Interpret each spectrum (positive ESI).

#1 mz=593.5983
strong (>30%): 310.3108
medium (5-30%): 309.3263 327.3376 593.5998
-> [M+H]+ of C38H76N2O2; probably CCCCCCCCCCCCCCCCCC(=O)NCCNC(=O)CCCCCCCCCCCCCCCCC or a near isomer. Class: Fatty Acyls. tR 12.9 min.
Fragment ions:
  593.5998 precursor
  327.3376 C20H43N2O+
  310.3108 C20H40NO+
  309.3263 C20H41N2+
Possible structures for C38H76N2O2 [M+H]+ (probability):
  CCCCCCCCCCCCCCCCCC(=O)NCCNC(=O)CCCCCCCCCCCCCCCCC: 0.75
  something else: 0.25

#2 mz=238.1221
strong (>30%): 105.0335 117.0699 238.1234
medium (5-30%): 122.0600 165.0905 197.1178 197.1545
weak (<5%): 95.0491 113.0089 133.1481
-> [M+H]+ of C16H15NO; best candidate, uncertain: N-(2,3-dihydro-1H-inden-2-yl)benzamide, O=C(NC1Cc2ccccc2C1)c1ccccc1. tR 10.2 min.
Fragment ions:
  238.1234 precursor
  122.0600 C7H8NO+ (loss of C9H8)
  117.0699 C9H9+ (loss of C7H7NO)
  105.0335 C7H5O+ (loss of C9H11N)
  95.0491 C6H7O+ (loss of C10H9N)
Possible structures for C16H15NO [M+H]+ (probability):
  N-(2,3-dihydro-1H-inden-2-yl)benzamide, O=C(NC1Cc2ccccc2C1)c1ccccc1: 0.65
  something else: 0.35

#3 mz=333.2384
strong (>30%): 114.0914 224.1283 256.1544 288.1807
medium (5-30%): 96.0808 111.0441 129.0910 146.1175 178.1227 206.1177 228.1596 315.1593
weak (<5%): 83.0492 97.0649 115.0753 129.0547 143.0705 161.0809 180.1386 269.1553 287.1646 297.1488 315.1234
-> Likely formula C16H29NO5 ([M+NH4]+, ion C16H33N2O5+). tR 6.2 min.
Fragment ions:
  288.1807 C14H26NO5+ (loss of C2H7N)
  256.1544 C13H22NO4+ (loss of C3H11NO)
  228.1596 C12H22NO3+ (loss of C4H11NO2)
  180.1386 C11H18NO+ (loss of C5H15NO4)
  178.1227 C11H16NO+ (loss of C5H17NO4)
  146.1175 C7H16NO2+ (loss of C9H17NO3)
  129.0910 C7H13O2+
  115.0753 C6H11O2+
  114.0914 C6H12NO+
  111.0441 C6H7O2+
  96.0808 C6H10N+

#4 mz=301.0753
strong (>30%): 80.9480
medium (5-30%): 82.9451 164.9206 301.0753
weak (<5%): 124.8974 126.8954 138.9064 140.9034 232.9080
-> Best ion formula, uncertain: C18H15NaOP+. This ion alone may not settle the call. Much of the strong signal is not assigned to this ion. tR 0.6 min.

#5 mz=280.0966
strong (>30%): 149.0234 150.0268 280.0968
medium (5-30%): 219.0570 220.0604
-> Best ion formula, uncertain: C17H14NO3+. tR 10.6 min.

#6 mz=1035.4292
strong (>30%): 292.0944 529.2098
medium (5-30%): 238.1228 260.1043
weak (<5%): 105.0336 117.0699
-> Ion formula C64H60N4NaO8+; adduct and structure open. tR 10.2 min.
Fragment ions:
  292.0944 C16H15NNaO3+
  260.1043 C16H15NNaO+
  238.1228 C16H16NO+
  105.0336 C7H5O+

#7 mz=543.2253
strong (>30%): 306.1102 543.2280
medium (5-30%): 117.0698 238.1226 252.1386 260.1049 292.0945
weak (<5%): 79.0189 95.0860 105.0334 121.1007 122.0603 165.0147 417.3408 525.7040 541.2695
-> Likely formula C33H32N2O4 ([M+Na]+, ion C33H32N2NaO4+). tR 10.3 min.
Fragment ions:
  543.2280 precursor
  306.1102 C17H17NNaO3+
  292.0945 C16H15NNaO3+
  260.1049 C16H15NNaO+
  252.1386 C17H18NO+
  238.1226 C16H16NO+
  117.0698 C9H9+
  105.0334 C7H5O+
  95.0860 C7H11+
Possible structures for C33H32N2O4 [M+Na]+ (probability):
  O=C(Cc1ccccc1)NC(Cc1ccccc1)C(=O)OCC(Cc1ccccc1)NC(=O)c1ccccc1: 0.46
  something else: 0.54

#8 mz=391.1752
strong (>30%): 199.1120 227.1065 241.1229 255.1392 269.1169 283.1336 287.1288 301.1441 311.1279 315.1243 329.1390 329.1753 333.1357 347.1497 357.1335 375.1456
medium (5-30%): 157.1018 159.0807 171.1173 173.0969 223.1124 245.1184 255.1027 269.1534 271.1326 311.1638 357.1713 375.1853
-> Best ion formula, uncertain: C21H27O7+. tR 5.2 min.
Fragment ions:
  357.1335 C20H21O6+ (loss of CH6O)
  347.1497 C19H23O6+ (loss of C2H4O)
  329.1753 C20H25O4+ (loss of CH2O3)
  329.1390 C19H21O5+ (loss of C2H6O2)
  311.1638 C20H23O3+ (loss of CH4O4)
  311.1279 C19H19O4+ (loss of C2H8O3)
  301.1441 C18H21O4+ (loss of C3H6O3)
  287.1288 C17H19O4+ (loss of C4H8O3)
  283.1336 C18H19O3+ (loss of C3H8O4)
  271.1326 C17H19O3+ (loss of C4H8O4)
  269.1534 C18H21O2+ (loss of C3H6O5)
  269.1169 C17H17O3+ (loss of C4H10O4)
  241.1229 C16H17O2+ (loss of C5H10O5)
  227.1065 C15H15O2+ (loss of C6H12O5)
  223.1124 C16H15O+ (loss of C5H12O6)
  199.1120 C14H15O+ (loss of C7H12O6)
  173.0969 C12H13O+
  171.1173 C13H15+
  159.0807 C11H11O+
  157.1018 C12H13+

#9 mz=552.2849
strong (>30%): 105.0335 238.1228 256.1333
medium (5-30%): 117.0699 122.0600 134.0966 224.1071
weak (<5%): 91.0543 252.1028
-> Likely formula C34H34N2O4 ([M+NH4]+, ion C34H38N3O4+). tR 10.2 min.
Fragment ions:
  256.1333 C16H18NO2+
  252.1028 C16H14NO2+
  238.1228 C16H16NO+
  224.1071 C15H14NO+
  134.0966 C9H12N+
  122.0600 C7H8NO+
  117.0699 C9H9+
  105.0335 C7H5O+
Possible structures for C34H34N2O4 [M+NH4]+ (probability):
  O=C(NC(COC(=O)C(CCCc1ccccc1)NC(=O)c1ccccc1)Cc1ccccc1)c1ccccc1 (in silico): 0.14
  something else: 0.86

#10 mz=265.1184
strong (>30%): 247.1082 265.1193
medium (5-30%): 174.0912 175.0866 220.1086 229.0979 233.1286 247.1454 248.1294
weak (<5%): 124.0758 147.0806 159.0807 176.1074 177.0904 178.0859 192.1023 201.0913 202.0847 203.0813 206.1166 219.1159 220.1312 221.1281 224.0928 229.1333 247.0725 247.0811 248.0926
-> Likely formula C13H16N2O4 ([M+H]+, ion C13H17N2O4+). tR 2.9 min.
Fragment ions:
  265.1193 precursor
  248.0926 C13H14NO4+ (loss of NH3)
  247.1082 C13H15N2O3+ (loss of H2O)
  229.0979 C13H13N2O2+ (loss of 2 H2O)
  221.1281 C12H17N2O2+ (loss of CO2)
  203.0813 C11H11N2O2+ (loss of C2H6O2)
  192.1023 C11H14NO2+ (loss of C2H3NO2)
  178.0859 C10H12NO2+ (loss of C3H5NO2)
  177.0904 C11H13O2+ (loss of C2H4N2O2)
  176.1074 C11H14NO+ (loss of C2H3NO3)
  175.0866 C10H11N2O+ (loss of C3H6O3)
  174.0912 C11H12NO+ (loss of C2H5NO3)
  159.0807 C11H11O+ (loss of C2H6N2O3)
  147.0806 C10H11O+ (loss of C3H6N2O3)
  124.0758 C7H10NO+ (loss of C6H7NO3)

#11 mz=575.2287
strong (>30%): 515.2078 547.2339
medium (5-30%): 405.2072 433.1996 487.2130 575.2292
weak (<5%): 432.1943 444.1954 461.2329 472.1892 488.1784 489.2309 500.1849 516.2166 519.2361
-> Formula candidates: C34H31N4O5+ (score 0.12, explains 89%). Mass differences fit CO to 547.2339, C2H4O2 to 515.2078. tR 11.6 min.

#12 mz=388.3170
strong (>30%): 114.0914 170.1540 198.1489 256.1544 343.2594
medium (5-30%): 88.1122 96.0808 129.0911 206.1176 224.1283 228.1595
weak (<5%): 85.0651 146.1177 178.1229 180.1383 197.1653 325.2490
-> Best ion formula, uncertain: C20H42N3O4+. tR 7.3 min.
Fragment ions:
  343.2594 C18H35N2O4+ (loss of C2H7N)
  228.1595 C12H22NO3+ (loss of C8H20N2O)
  206.1176 C12H16NO2+ (loss of C8H26N2O2)
  198.1489 C11H20NO2+ (loss of C9H22N2O2)
  170.1540 C10H20NO+
  129.0911 C7H13O2+
  114.0914 C6H12NO+
  96.0808 C6H10N+
  88.1122 C5H14N+

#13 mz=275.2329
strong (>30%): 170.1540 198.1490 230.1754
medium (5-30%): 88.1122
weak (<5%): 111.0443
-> Best ion formula, uncertain: C14H31N2O3+. tR 7.1 min.
Fragment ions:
  230.1754 C12H24NO3+ (loss of C2H7N)
  198.1490 C11H20NO2+ (loss of C3H11NO)
  170.1540 C10H20NO+ (loss of C4H11NO2)
  88.1122 C5H14N+ (loss of C9H17NO3)
Possible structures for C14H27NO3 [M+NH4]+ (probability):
  7-(heptylamino)-7-oxoheptanoic acid, CCCCCCCNC(=O)CCCCCC(=O)O: 0.42
  8-(hexylamino)-8-oxooctanoic acid, CCCCCCNC(=O)CCCCCCC(=O)O: 0.07
  something else: 0.51

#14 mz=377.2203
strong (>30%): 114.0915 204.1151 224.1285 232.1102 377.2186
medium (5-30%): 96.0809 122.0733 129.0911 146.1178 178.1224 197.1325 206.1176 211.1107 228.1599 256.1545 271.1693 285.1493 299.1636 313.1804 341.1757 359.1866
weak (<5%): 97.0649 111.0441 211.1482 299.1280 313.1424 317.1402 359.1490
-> Probably not a sample metabolite as such: calcium adduct ion, CaC15H35N3O5+. tR 7.3 min.

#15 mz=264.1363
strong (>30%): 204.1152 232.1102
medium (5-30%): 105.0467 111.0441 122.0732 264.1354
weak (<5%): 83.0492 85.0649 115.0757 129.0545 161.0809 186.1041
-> Best ion formula, uncertain: C12H23ClNO3+. tR 7.1 min.
Fragment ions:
  264.1354 precursor
  232.1102 C11H19ClNO2+ (loss of CH4O)
  204.1152 C10H19ClNO+ (loss of C2H4O2)
  129.0545 C6H9O3+ (loss of C6H14ClN)
  122.0732 C5H13ClN+ (loss of C7H10O3)
  111.0441 C6H7O2+ (loss of C6H16ClNO)
  105.0467 C5H10Cl+ (loss of C7H13NO3)

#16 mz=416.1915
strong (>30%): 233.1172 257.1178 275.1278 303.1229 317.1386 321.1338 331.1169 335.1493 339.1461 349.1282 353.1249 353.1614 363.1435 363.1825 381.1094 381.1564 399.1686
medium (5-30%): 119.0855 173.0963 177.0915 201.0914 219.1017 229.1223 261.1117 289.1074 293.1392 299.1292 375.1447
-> Likely formula C19H26O9 ([M+NH4]+, ion C19H30NO9+). tR 5.3 min.
Fragment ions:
  363.1435 C19H23O7+ (loss of 2 H2O + NH3)
  349.1282 C18H21O7+ (loss of CH9NO2)
  335.1493 C18H23O6+ (loss of CH7NO3)
  331.1169 C18H19O6+ (loss of CH11NO3)
  321.1338 C17H21O6+ (loss of C2H9NO3)
  317.1386 C18H21O5+ (loss of CH9NO4)
  303.1229 C17H19O5+ (loss of C2H11NO4)
  293.1392 C16H21O5+ (loss of C3H9NO4)
  289.1074 C16H17O5+ (loss of C3H13NO4)
  275.1278 C16H19O4+ (loss of C3H11NO5)
  257.1178 C16H17O3+ (loss of C3H13NO6)
  233.1172 C14H17O3+ (loss of C5H13NO6)
  219.1017 C13H15O3+ (loss of C6H15NO6)
  201.0914 C13H13O2+
  177.0915 C11H13O2+
  173.0963 C12H13O+
  119.0855 C9H11+

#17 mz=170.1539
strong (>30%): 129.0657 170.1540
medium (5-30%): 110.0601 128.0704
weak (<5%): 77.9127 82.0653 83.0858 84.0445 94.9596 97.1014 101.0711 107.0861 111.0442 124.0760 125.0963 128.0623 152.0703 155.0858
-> Best ion formula, uncertain: C10H20NO+. tR 8.2 min.

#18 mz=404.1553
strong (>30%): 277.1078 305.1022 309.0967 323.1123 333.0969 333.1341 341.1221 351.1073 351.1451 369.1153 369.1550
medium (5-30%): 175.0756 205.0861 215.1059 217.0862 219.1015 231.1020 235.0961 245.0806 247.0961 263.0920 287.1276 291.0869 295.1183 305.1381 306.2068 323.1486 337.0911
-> Likely formula C17H22O10 ([M+NH4]+, ion C17H26NO10+). tR 3.8 min.
Fragment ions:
  351.1073 C17H19O8+ (loss of 2 H2O + NH3)
  337.0911 C16H17O8+ (loss of CH9NO2)
  333.0969 C17H17O7+ (loss of H9NO3)
  323.1123 C16H19O7+ (loss of CH7NO3)
  309.0967 C15H17O7+ (loss of C2H9NO3)
  305.1022 C16H17O6+ (loss of CH9NO4)
  295.1183 C15H19O6+ (loss of C2H7NO4)
  291.0869 C15H15O6+ (loss of C2H11NO4)
  277.1078 C15H17O5+ (loss of C2H9NO5)
  263.0920 C14H15O5+ (loss of C3H11NO5)
  247.0961 C14H15O4+ (loss of C3H11NO6)
  245.0806 C14H13O4+ (loss of C3H13NO6)
  235.0961 C13H15O4+ (loss of C4H11NO6)
  231.1020 C14H15O3+ (loss of C3H11NO7)
  219.1015 C13H15O3+ (loss of C4H11NO7)
  217.0862 C13H13O3+ (loss of C4H13NO7)
  215.1059 C14H15O2+ (loss of C3H11NO8)
  205.0861 C12H13O3+ (loss of C5H13NO7)
  175.0756 C11H11O2+

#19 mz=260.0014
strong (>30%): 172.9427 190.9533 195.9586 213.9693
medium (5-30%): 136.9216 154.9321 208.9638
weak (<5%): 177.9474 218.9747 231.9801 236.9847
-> Likely inorganic or metal-containing ion. tR 0.7 min.

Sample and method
Source given for the study: environmental samples
Acquired on: Q Exactive
Sample: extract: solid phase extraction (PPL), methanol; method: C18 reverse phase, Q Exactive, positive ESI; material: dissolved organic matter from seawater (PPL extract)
Project: Lab ETNP 2017 and 2018
